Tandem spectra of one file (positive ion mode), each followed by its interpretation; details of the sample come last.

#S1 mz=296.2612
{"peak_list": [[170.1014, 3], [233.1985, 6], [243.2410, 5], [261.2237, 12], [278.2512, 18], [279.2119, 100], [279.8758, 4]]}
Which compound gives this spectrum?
Composition C18H34NO2+; not identified further. A better scan would help confirm this. Some main peaks are unassigned, so the spectrum may be mixed. RT = 18.1 min

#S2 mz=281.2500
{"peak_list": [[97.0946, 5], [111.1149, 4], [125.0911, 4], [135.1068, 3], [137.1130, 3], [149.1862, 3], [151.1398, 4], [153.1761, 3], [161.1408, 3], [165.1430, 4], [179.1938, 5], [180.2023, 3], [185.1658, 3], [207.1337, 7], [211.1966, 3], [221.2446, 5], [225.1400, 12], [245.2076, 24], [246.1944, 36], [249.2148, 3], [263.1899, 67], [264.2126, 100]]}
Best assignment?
Composition C18H33O2+; not identified further. A better scan would help confirm this. Some main peaks are unassigned, so the spectrum may be mixed. RT = 16.8 min

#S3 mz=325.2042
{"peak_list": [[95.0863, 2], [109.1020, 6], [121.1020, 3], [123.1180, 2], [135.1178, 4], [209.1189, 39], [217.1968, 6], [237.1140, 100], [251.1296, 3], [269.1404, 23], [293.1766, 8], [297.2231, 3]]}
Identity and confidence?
Formula candidates: C18H29O5+ (score 0.81, explains 89%). Under C18H29O5+: main product ions: 293.1766 C17H25O4+, 269.1404 C14H21O5+, 237.1140 C13H17O4+, 217.1968 C16H25+, 209.1189 C12H17O3+, 109.1020 C8H13+. Losses from the precursor: C4H8 to 269.1404. RT = 17.2 min

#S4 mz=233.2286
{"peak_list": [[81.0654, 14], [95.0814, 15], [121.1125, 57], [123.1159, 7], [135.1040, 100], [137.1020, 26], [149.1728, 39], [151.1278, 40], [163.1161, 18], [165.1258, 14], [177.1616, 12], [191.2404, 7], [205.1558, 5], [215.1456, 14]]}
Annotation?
Composition C17H29+; not identified further. A better scan would help confirm this. Some main peaks are unassigned, so the spectrum may be mixed. RT = 17.1 min

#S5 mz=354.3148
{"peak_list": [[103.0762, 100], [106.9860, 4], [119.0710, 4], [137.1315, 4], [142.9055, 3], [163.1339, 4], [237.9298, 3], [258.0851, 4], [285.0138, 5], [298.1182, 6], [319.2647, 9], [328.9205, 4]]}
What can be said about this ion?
Formula candidates: C20H40N3O2+ (score 0.17, explains 39%). By mass alone: 103.0762 C5H11O2+. RT = 18.1 min

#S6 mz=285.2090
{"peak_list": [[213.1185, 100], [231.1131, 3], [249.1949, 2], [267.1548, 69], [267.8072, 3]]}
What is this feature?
Tentative composition C16H29O4+. A better scan would help confirm this. Some main peaks are unassigned, so the spectrum may be mixed. RT = 17.1 min

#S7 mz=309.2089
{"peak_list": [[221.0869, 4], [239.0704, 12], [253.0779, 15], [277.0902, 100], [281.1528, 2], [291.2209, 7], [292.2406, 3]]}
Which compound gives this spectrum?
Composition C18H29O4+; not identified further. A better scan would help confirm this. Some main peaks are unassigned, so the spectrum may be mixed. RT = 17.2 min

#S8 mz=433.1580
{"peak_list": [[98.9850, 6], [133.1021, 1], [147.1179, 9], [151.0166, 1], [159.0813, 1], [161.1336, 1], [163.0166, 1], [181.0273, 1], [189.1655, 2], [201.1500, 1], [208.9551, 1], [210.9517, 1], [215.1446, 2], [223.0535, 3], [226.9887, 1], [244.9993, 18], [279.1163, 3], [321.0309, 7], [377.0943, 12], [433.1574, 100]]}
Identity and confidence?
Formula candidates: C19H31O7P2+ (score 0.42, explains 94%); C24H27NaO4P+ (score 0.15, explains 94%). Losses from the precursor: C4H8 to 377.0943. By mass alone: 161.1336 C12H17+, 147.1179 C11H15+. RT = 17.8 min

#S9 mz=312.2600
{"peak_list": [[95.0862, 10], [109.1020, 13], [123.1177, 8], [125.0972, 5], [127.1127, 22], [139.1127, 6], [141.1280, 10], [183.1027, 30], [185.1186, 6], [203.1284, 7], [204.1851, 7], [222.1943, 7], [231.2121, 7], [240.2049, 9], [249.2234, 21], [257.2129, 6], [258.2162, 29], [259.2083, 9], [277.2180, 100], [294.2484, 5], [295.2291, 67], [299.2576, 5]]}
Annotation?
By mass alone: 109.1020 C8H13+, 95.0862 C7H11+. RT = 17.6 min

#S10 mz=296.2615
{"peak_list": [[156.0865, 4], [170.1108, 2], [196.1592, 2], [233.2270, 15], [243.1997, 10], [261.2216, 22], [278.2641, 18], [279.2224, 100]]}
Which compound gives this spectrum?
Composition C18H34NO2+; not identified further. A better scan would help confirm this. Some main peaks are unassigned, so the spectrum may be mixed. RT = 17.0 min

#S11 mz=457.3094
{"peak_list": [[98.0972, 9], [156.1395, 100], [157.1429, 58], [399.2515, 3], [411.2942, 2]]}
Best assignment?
By mass alone: 156.1395 C9H18NO+, 98.0972 C6H12N+. RT = 17.3 min

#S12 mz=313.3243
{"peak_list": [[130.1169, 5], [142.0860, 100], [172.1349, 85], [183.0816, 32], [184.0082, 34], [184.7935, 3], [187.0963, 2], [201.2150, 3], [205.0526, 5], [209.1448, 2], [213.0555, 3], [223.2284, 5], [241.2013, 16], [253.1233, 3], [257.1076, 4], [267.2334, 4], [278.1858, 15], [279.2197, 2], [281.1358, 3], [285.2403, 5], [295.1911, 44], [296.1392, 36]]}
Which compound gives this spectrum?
Composition C19H41N2O+; not identified further. A better scan would help confirm this. Some main peaks are unassigned, so the spectrum may be mixed. RT = 17.6 min

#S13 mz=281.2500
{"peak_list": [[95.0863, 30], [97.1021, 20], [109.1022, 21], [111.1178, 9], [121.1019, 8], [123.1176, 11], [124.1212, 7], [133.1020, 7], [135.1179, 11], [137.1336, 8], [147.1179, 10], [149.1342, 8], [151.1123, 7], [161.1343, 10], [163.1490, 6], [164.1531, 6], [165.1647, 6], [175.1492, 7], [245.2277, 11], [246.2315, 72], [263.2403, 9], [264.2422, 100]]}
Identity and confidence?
Composition C18H33O2+; not identified further. RT = 16.8 min

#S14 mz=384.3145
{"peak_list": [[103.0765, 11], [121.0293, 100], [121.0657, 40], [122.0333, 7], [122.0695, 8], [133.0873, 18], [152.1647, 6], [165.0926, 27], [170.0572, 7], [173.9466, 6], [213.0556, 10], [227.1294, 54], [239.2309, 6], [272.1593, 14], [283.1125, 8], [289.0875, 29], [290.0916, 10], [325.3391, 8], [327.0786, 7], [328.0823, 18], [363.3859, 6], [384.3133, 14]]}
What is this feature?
Tentative composition C22H42NO4+. RT = 17.7 min.
Peak assignments: m/z 384.3133 C22H42NO4+ precursor; m/z 227.1294 C12H19O4+; m/z 165.0926 C10H13O2+; m/z 121.0657 C8H9O+; m/z 121.0293 C7H5O2+; m/z 103.0765 C5H11O2+

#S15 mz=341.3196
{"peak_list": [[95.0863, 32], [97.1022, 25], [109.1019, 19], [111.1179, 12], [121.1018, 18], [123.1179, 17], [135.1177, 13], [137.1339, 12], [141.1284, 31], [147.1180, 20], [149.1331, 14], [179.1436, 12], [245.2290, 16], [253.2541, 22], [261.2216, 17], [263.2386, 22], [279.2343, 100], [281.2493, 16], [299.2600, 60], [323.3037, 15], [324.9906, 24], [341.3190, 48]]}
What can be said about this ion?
By mass alone: 149.1331 C11H17+, 147.1180 C11H15+, 141.1284 C9H17O+, 137.1339 C10H17+, 135.1177 C10H15+, 123.1179 C9H15+, 121.1018 C9H13+, 111.1179 C8H15+, 109.1019 C8H13+, 97.1022 C7H13+, 95.0863 C7H11+. RT = 17.6 min

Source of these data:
Organism: Mus musculus
MS platform: LTQ Orbitrap Velos
Preparation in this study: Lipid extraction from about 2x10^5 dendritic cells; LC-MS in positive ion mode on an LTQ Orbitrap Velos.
Sample metadata: treatment: mock inoculum; method: lipidomics, positive mode, LTQ Orbitrap Velos; material: dendritic cells; time: 4 h
Dataset: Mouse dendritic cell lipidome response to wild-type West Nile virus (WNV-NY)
